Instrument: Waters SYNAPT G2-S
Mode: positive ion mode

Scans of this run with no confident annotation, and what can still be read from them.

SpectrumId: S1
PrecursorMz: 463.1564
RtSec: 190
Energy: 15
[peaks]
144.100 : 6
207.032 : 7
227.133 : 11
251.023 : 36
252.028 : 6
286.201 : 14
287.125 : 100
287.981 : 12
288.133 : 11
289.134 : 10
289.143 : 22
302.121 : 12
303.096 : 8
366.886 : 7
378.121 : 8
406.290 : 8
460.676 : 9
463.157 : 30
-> C21H28NaO10+; most likely C21H28O10 as [M+Na]+. No structure assigned. A better scan would help confirm this.
Fragment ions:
  463.157 = precursor
  287.125 = C15H20NaO4+
Possible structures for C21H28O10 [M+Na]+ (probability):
  gamma-CEHC glucuronide, Cc1c(OC2OC(C(=O)O)C(O)C(O)C2O)cc2c(c1C)OC(C)(CCC(=O)O)CC2: 0.40
  none of these: 0.60

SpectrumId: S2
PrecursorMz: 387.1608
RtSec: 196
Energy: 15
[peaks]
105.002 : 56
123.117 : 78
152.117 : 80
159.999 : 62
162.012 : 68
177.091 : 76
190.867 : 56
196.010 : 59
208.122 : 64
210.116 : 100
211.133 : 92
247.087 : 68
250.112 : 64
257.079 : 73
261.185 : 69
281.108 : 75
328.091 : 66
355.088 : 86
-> The ion is C16H28NaO9+. A better scan would help confirm this. Much of the strong signal is not assigned to this ion.

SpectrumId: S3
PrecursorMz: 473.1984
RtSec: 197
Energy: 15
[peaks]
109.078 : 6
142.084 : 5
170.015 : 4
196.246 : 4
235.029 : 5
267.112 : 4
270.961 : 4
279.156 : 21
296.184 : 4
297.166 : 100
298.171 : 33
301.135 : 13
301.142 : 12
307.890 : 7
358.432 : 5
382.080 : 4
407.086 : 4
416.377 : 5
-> C20H34NaO11+; most likely C20H34O11 as [M+Na]+. No structure assigned. A better scan would help confirm this.
Fragment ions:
  301.142 = C18H21O4+
  297.166 = C14H26NaO5+
  279.156 = C14H24NaO4+
  235.029 = C4H11O11+

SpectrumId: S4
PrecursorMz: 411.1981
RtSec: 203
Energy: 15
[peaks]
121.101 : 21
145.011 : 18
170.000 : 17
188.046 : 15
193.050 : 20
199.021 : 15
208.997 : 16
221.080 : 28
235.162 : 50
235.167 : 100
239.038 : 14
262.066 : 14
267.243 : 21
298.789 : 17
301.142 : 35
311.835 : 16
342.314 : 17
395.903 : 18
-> Losses from the precursor: C6H8O6 to 235.167. Small ions: 121.101 C9H13+.

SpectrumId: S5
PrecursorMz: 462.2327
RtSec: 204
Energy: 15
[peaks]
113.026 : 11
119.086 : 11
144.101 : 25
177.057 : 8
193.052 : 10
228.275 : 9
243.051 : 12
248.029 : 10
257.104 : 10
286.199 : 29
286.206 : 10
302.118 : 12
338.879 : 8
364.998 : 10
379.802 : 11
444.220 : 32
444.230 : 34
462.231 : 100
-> Losses from the precursor: C6H8O6 to 286.199. Small ions: 119.086 C9H11+.

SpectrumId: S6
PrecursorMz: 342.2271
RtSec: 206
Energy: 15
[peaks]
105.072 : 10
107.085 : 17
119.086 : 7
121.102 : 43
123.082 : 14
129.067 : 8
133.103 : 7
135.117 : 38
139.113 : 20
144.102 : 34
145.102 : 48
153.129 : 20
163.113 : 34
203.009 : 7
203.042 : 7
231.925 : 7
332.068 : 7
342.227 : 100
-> Tentative composition C18H32NO5+. A better scan would help confirm this.
Fragment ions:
  342.227 = precursor
  163.113 = C11H15O+
  145.102 = C11H13+
  144.102 = C7H14NO2+
  139.113 = C9H15O+
  135.117 = C10H15+
  123.082 = C8H11O+
  121.102 = C9H13+
  119.086 = C9H11+
  107.085 = C8H11+

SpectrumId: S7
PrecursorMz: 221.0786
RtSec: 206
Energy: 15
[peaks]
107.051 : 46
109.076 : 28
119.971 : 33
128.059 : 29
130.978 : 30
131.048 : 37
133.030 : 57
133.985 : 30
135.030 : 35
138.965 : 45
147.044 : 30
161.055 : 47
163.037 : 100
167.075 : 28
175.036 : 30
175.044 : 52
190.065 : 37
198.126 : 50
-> Losses from the precursor: C2H6O to 175.036.

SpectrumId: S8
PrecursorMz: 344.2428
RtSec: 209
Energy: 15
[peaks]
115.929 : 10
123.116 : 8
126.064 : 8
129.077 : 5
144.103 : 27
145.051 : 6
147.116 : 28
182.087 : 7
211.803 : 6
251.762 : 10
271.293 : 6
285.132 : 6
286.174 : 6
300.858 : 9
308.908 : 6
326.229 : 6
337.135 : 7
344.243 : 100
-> Tentative composition C18H34NO5+.

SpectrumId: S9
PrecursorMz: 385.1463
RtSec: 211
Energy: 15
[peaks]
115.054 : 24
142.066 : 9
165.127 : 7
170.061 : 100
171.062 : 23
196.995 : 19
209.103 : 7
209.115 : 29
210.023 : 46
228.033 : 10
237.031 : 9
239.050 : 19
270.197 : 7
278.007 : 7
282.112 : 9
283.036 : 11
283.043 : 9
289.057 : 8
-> The ion is C16H26NaO9+. A better scan would help confirm this. Much of the strong signal is not assigned to this ion.

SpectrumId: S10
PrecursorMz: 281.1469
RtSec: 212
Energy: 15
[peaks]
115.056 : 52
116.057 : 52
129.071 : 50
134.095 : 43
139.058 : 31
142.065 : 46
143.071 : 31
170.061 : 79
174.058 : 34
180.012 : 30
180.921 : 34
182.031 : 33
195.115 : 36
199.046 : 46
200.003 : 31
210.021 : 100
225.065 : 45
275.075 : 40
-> Tentative composition C12H22N2NaO4+. This ion alone may not settle the call. Much of the strong signal is not assigned to this ion.

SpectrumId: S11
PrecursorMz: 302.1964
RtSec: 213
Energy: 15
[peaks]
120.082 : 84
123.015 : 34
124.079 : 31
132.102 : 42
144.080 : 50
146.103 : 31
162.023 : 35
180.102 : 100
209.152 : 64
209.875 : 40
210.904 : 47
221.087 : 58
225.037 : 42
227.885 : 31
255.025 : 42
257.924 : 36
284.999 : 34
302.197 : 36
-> Tentative composition C15H28NO5+. This ion alone may not settle the call. Much of the strong signal is not assigned to this ion.

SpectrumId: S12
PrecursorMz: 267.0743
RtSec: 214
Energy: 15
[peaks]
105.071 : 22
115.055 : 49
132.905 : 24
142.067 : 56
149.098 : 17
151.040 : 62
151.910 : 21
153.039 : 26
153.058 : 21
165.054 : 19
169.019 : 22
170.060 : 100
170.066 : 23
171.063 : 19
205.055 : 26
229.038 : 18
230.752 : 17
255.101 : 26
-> Tentative composition C13H12N2NaO3+. A better scan would help confirm this. Much of the strong signal is not assigned to this ion.

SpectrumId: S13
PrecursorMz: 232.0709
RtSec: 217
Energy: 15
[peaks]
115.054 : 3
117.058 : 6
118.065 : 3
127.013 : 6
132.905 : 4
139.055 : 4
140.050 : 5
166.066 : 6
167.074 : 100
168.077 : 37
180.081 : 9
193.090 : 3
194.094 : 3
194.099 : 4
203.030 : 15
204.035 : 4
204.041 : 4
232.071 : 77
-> Tentative composition C14H13ClN+. The selected precursor is its M+2 isotope peak.

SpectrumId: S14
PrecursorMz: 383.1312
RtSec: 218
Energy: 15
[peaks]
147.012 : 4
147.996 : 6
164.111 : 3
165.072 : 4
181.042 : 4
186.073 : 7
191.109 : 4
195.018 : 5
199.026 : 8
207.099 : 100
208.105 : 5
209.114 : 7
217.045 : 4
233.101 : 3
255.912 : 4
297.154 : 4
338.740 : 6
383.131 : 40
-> C16H24NaO9+; most likely C16H24O9 as [M+Na]+. No structure assigned. A better scan would help confirm this.
Fragment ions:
  383.131 = precursor
  209.114 = C10H18NaO3+
  207.099 = C10H16NaO3+
  199.026 = C8H7O6+

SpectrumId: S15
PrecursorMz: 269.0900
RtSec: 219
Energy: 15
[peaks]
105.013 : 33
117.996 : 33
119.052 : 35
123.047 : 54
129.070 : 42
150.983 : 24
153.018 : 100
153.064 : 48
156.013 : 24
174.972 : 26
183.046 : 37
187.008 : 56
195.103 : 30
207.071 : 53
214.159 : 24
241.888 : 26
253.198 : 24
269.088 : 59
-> Small ions: 129.070 C10H9+.

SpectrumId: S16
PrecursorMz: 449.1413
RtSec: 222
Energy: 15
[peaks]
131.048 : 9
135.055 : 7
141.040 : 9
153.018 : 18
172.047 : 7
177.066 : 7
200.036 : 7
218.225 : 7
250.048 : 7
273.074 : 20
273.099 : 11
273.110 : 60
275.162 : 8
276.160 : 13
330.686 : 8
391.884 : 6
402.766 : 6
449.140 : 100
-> C20H26NaO10+; most likely C20H26O10 as [M+Na]+. No structure assigned. A better scan would help confirm this.
Fragment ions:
  449.140 = precursor
  273.110 = C14H18NaO4+
  273.099 = C12H17O7+
  153.018 = C7H5O4+
  141.040 = C3H9O6+
  131.048 = C7H8NaO+

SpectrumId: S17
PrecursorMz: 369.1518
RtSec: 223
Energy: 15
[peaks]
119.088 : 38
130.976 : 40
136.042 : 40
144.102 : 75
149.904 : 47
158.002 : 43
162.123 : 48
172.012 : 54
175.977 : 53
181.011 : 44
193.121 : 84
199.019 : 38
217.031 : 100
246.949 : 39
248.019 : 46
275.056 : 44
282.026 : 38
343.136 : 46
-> Tentative composition C16H26NaO8+. Much of the strong signal is not assigned to this ion.

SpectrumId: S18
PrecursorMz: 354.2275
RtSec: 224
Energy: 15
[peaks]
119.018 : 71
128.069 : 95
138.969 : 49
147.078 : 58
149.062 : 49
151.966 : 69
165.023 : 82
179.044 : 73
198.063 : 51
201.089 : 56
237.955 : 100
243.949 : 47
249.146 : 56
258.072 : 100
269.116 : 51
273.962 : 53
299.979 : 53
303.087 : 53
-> Tentative composition C19H32NO5+. A better scan would help confirm this. Much of the strong signal is not assigned to this ion.

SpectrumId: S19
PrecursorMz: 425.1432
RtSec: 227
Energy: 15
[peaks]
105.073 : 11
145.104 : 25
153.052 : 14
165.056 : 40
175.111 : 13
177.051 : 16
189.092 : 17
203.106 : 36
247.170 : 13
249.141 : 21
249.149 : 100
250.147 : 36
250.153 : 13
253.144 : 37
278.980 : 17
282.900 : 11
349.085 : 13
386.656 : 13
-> Tentative composition C20H25O10+. A better scan would help confirm this. The spectrum may be mixed.
Fragment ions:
  253.144 = C14H21O4+
  249.149 = C15H21O3+
  247.170 = C16H23O2+
  203.106 = C13H15O2+
  189.092 = C12H13O2+
  175.111 = C12H15O+
  165.056 = C9H9O3+

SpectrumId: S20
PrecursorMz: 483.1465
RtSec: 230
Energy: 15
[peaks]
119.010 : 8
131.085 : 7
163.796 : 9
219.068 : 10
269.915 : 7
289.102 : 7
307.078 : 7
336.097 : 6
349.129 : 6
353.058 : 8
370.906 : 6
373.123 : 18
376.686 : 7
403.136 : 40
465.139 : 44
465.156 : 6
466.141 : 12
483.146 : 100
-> Tentative composition C20H28NaO12+. A better scan would help confirm this.
Fragment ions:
  483.146 = precursor
  465.139 = C20H26NaO11+ (H2O lost)
  403.136 = C19H24NaO8+ (CH4O4 lost)
  373.123 = C18H22NaO7+
  349.129 = C18H21O7+
  307.078 = C13H16NaO7+
  131.085 = C10H11+
  119.010 = C5H4NaO2+

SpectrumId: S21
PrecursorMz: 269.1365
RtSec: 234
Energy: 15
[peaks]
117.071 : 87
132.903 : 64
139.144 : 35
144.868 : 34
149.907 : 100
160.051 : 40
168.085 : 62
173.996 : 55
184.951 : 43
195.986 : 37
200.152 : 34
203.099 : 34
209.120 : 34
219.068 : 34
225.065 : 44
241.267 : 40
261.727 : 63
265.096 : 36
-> Small ions: 117.071 C9H9+. The spectrum may be mixed.

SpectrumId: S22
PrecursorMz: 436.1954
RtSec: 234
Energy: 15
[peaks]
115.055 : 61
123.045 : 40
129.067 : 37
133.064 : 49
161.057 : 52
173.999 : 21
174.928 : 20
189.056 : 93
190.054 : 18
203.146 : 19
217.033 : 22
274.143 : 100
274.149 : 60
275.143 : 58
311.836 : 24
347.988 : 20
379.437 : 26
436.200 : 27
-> The ion is C22H30NO8+. A better scan would help confirm this.

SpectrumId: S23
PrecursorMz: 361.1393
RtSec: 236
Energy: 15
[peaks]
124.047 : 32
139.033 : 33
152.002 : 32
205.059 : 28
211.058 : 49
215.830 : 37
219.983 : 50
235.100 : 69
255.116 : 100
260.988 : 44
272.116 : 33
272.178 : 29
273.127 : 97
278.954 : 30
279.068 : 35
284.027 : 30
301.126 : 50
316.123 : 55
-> Tentative composition C18H21N2O6+. A better scan would help confirm this. Much of the strong signal is not assigned to this ion.

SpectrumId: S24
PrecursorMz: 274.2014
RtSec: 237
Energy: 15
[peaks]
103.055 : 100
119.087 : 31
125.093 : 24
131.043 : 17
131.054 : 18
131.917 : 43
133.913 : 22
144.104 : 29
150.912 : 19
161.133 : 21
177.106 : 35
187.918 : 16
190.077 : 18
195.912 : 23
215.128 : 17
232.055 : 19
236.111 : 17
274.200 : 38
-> Losses from the precursor: C3H9N to 215.128.

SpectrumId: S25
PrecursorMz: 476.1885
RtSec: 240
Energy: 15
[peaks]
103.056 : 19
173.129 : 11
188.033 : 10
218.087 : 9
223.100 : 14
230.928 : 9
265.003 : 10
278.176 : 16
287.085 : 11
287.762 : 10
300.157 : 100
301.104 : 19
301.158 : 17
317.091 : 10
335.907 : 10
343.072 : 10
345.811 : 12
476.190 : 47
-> C22H31NNaO9+; most likely C22H31NO9 as [M+Na]+. No structure assigned. This ion alone may not settle the call.
Fragment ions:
  476.190 = precursor
  301.104 = C15H18NaO5+
  300.157 = C16H23NNaO3+
  278.176 = C16H24NO3+
